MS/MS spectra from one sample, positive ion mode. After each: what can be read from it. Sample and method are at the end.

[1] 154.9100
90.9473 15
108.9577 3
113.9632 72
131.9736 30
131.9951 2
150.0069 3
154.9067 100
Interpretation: Likely inorganic or metal-containing ion. (p = 0.80). Retention 0.8 min.

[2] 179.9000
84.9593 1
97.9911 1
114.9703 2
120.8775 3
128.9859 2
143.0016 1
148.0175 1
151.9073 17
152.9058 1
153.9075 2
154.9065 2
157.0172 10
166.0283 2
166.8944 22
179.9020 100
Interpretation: Likely inorganic or metal-containing ion. (p = 0.80). Retention 0.8 min.

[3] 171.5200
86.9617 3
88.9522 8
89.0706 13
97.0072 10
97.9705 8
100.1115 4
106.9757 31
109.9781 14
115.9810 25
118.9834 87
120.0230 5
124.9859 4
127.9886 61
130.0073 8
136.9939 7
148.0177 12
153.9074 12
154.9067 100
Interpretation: Likely inorganic or metal-containing ion. (p = 0.80). Retention 0.8 min.

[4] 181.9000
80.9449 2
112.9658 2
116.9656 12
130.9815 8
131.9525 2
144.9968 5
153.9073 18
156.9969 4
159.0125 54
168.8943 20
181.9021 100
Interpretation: Likely inorganic or metal-containing ion. (p = 0.80). Retention 0.8 min.

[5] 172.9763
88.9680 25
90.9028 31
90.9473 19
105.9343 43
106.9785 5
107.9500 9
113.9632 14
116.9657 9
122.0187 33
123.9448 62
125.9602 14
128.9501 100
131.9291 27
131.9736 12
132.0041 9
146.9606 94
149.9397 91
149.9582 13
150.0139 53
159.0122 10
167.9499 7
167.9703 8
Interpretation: Likely inorganic or metal-containing ion. (p = 0.80). Retention 0.8 min.

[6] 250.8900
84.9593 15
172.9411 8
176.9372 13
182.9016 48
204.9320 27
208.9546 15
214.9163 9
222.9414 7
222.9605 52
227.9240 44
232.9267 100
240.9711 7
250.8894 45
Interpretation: Likely inorganic or metal-containing ion. (p = 0.80). Retention 0.8 min.

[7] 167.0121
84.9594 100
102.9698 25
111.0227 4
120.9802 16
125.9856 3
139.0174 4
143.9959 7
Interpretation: Likely inorganic or metal-containing ion. (p = 0.80). Retention 0.8 min.

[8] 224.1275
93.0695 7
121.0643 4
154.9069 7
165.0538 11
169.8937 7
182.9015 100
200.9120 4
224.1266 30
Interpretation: Ion formula C12H18NO3+; adduct and structure open. This scan alone may not settle the call. Some main peaks are unassigned, so the spectrum may be mixed. Retention 0.9 min.

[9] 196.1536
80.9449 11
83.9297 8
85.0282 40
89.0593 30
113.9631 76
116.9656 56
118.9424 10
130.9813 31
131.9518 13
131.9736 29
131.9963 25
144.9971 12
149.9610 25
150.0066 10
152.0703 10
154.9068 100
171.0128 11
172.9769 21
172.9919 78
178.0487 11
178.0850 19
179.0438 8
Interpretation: Ion formula probably C8H22NO4+. This scan alone may not settle the call. Some main peaks are unassigned, so the spectrum may be mixed. Retention 0.9 min.

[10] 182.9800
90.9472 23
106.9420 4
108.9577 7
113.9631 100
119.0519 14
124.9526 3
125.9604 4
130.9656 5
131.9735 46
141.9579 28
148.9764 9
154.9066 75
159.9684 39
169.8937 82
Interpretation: Likely inorganic or metal-containing ion. (p = 0.80). Retention 0.9 min.

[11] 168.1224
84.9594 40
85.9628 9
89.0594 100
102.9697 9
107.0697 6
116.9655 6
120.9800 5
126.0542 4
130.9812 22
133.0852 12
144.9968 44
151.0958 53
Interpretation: [M+NH4]+ of C6H14O4, probably Triethylene glycol, OCCOCCOCCO. Class: Organooxygen compounds. (p = 0.80). Retention 0.9 min.
Chance of each structure for C6H14O4 [M+NH4]+: 0.80 Triethylene glycol, OCCOCCOCCO; 0.20 something else
Peak formulas, by exact mass: 89.0594 C4H9O2+ (*CCOCCO); 107.0697 C4H11O3+ (*OCCOCCO); 133.0852 C6H13O3+ (loss of H2O + NH3); 151.0958 C6H15O4+ (loss of NH3)

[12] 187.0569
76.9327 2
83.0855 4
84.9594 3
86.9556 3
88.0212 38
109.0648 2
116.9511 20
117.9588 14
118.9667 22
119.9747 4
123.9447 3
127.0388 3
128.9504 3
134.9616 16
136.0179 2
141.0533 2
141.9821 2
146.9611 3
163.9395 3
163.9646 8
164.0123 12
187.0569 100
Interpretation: Ion formula probably C6H12NaO5+. This spectrum alone may not be enough to confirm it. Retention 0.9 min.

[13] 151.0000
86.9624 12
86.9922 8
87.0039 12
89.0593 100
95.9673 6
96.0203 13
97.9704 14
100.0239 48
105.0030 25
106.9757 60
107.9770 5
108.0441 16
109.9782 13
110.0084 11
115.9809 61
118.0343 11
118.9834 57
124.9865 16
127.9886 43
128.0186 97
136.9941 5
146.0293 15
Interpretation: No annotation. Retention 0.9 min.

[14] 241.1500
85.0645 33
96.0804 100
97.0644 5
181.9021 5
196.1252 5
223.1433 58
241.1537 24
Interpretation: Unassigned. Retention 1.2 min.

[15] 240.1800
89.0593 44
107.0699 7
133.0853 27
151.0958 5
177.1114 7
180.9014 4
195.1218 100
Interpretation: [M+NH4]+ of C10H22O5, probably 3,6,9,12-Tetraoxatetradecan-1-ol, CCOCCOCCOCCOCCO. (p = 0.73). Retention 1.2 min.
Chance of each structure for C10H22O5 [M+NH4]+: 0.73 3,6,9,12-Tetraoxatetradecan-1-ol, CCOCCOCCOCCOCCO; 0.27 something else
Peak formulas, by exact mass: 89.0593 C4H9O2+; 107.0699 C4H11O3+ (*OCCOCCO); 151.0958 C6H15O4+ (*OCCOCCOCCO); 177.1114 C8H17O4+ (loss of C2H9NO); 195.1218 C8H19O5+ (loss of C2H7N)

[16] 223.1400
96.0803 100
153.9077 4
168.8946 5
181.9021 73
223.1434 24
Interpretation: Ion formula probably C12H19N2O2+. (p = 0.72). Retention 1.3 min.
Peak formulas, by exact mass: 96.0803 C6H10N+; 223.1434 C12H19N2O2+ (precursor)

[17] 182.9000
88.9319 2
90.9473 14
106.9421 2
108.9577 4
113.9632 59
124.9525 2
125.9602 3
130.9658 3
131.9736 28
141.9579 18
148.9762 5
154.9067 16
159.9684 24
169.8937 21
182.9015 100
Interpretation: Likely inorganic or metal-containing ion. (p = 0.80). Retention 1.4 min.

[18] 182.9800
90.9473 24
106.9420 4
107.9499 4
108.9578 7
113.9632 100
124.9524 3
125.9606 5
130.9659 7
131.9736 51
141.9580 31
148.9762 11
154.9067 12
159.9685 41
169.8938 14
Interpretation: Likely inorganic or metal-containing ion. (p = 0.80). Retention 1.7 min.

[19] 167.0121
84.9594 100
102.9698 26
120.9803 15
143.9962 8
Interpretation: Likely inorganic or metal-containing ion. (p = 0.80). Retention 2.2 min.

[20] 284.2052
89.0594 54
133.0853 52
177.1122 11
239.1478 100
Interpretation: Tentatively 3,6,9,12,15-Pentaoxaheptadecan-1-ol, CCOCCOCCOCCOCCOCCO (C12H26O6, [M+NH4]+). Class: Organooxygen compounds. (p = 0.55). Retention 2.3 min.
Chance of each structure for C12H26O6 [M+NH4]+: 0.55 3,6,9,12,15-Pentaoxaheptadecan-1-ol, CCOCCOCCOCCOCCOCCO; 0.45 something else
Peak formulas, by exact mass: 89.0594 C4H9O2+; 133.0853 C6H13O3+; 239.1478 C10H23O6+ (loss of C2H7N)

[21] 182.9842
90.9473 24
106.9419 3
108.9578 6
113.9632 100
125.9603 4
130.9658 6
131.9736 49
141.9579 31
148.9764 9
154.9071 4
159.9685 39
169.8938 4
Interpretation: Probably not a sample metabolite as such: iron adduct ion, FeC5H7N2O2+. (p = 0.91). Retention 2.3 min.

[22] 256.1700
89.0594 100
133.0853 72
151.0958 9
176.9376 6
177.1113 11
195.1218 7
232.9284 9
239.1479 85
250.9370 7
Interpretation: Not annotated. Retention 2.4 min.

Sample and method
Source given for the study: environmental samples
Instrument: Q Exactive
Run details: extract: solid phase extraction (PPL), methanol; method: C18 reverse phase, positive mode, Q Exactive; setting: Amazon rain-forest soil; material: soil dissolved organic matter
Study: Soil DOM
